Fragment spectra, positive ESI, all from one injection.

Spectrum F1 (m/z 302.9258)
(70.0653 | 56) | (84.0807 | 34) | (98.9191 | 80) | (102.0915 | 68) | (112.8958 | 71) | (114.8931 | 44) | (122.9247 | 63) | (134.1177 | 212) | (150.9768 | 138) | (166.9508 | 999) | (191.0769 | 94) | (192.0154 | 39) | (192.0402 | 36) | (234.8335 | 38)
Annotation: Low-mass fragments fit 102.0915 C5H12NO+, 70.0653 C4H8N+. Retention time: 20 s.

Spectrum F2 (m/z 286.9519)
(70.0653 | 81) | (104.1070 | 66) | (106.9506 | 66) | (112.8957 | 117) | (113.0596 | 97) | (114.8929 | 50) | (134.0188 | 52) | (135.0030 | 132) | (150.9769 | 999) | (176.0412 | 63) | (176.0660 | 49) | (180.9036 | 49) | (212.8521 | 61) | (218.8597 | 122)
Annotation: Reads as inorganic or metal-containing ion. Retention time: 20 s.

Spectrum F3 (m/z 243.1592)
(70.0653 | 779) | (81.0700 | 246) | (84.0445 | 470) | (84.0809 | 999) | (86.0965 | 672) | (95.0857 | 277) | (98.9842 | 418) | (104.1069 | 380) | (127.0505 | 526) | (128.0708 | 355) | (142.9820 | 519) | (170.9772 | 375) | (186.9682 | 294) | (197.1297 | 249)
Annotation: Low-mass fragments fit 104.1069 C5H14NO+, 95.0857 C7H11+, 86.0965 C5H12N+, 84.0809 C5H10N+, 81.0700 C6H9+, 70.0653 C4H8N+. Retention time: 51 s.

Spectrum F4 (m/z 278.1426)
(55.0546 | 90) C4H7+ | (67.0544 | 159) C5H7+ | (69.0700 | 176) C5H9+ | (70.0653 | 112) C4H8N+ | (79.0543 | 165) C6H7+ | (81.0700 | 112) C6H9+ | (85.1013 | 135) C6H13+ | (93.0700 | 316) C7H9+ | (95.0856 | 999) C7H11+ | (113.0961 | 335) C7H13O+ | (121.1012 | 349) C9H13+ | (122.0272 | 239) C3H8NO2S+ | (139.1119 | 456) C9H15O+ | (157.1225 | 392) C9H17O2+
Annotation: Best ion formula, uncertain: C12H24NO4S+. Retention time: 145 s.
Ranked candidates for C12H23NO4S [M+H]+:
0.40 S-(4-hydroxynonanal-3-yl)-cysteine, CCCCCC(O)C(CC=O)SCC(N)C(=O)O
0.60 not listed

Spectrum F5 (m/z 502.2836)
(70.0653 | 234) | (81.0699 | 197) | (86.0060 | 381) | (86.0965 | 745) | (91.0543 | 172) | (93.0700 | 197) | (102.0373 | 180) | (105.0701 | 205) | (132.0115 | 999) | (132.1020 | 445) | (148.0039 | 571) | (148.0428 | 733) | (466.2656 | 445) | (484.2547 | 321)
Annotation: Ranked ion formulas (unconfirmed): C25H44NO7S+ (score 0.52, explains 82%). Under C25H44NO7S+: peaks explained: 148.0428 C5H10NO2S+, 132.1020 C6H14NO2+, 132.0115 C4H6NO2S+, 105.0701 C8H9+, 102.0373 C4H8NS+, 93.0700 C7H9+, 91.0543 C7H7+, 86.0965 C5H12N+, 86.0060 C3H4NS+, 81.0699 C6H9+, 70.0653 C4H8N+. Retention time: 156 s.

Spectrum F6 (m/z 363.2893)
(55.0546 | 48) C4H7+ | (57.0702 | 42) C4H9+ | (67.0544 | 75) C5H7+ | (69.0700 | 86) C5H9+ | (79.0543 | 48) C6H7+ | (81.0700 | 125) C6H9+ | (93.0699 | 70) C7H9+ | (95.0856 | 93) C7H11+ | (107.0856 | 45) C8H11+ | (109.0649 | 94) C7H9O+ | (123.0805 | 313) C8H11O+ | (179.1432 | 390) C12H19O+ | (331.2637 | 41) C22H35O2+ | (363.2896 | 999) precursor
Annotation: Tentatively methyl 11-(3,4-dimethyl-5-pentylfuran-2-yl)undec-10-enoate, CCCCCc1oc(C=CCCCCCCCCC(=O)OC)c(C)c1C or a related isomer (C23H38O3, [M+H]+). Likely class: Fatty Acyls. Retention time: 198 s.
Ranked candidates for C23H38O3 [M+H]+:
0.56 methyl 11-(3,4-dimethyl-5-pentylfuran-2-yl)undec-10-enoate, CCCCCc1oc(C=CCCCCCCCCC(=O)OC)c(C)c1C
0.44 not listed

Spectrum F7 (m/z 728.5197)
(55.0547 | 360) C4H7+ | (57.0703 | 487) C4H9+ | (67.0545 | 462) C5H7+ | (69.0700 | 420) C5H9+ | (81.0700 | 537) C6H9+ | (83.0855 | 284) C6H11+ | (86.0965 | 639) C5H12N+ | (93.0700 | 231) C7H9+ | (95.0856 | 533) C7H11+ | (109.1014 | 205) C8H13+ | (146.9819 | 740) C2H5NaO4P+ | (339.2897 | 999) C21H39O3+ | (390.2766 | 340) | (545.4511 | 226)
Annotation: Ion C38H76NNaO8P+, likely [M+Na]+ of C38H76NO8P; structure open. Likely class: Glycerophospholipids. Retention time: 285 s.

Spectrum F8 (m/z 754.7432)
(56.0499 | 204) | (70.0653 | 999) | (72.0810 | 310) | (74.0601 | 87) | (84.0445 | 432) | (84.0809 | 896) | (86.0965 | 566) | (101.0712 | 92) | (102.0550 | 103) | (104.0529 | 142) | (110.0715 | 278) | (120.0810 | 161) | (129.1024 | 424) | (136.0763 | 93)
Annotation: Low-mass fragments fit 136.0763 C8H10NO+, 120.0810 C8H10N+, 102.0550 C4H8NO2+, 86.0965 C5H12N+, 84.0809 C5H10N+, 84.0445 C4H6NO+, 74.0601 C3H8NO+, 72.0810 C4H10N+, 70.0653 C4H8N+, 56.0499 C3H6N+. Ranked ion formulas (unconfirmed): C51H96NO2+ (score 0.80, explains 71%). Retention time: 372 s.

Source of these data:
Source: Mus musculus
Mass spectrometer: Q Exactive
Preparation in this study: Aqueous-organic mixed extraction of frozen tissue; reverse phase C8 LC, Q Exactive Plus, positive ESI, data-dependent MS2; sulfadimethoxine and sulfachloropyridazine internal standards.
Setting: 5 cm from anus
Treatment: Trypanosoma cruzi infection
Health: Chagas disease
Method: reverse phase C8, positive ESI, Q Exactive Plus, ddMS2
Time: 12 days post infection
Material: large intestine tissue
Dataset: Mice GIMap Large-Intestine Positive
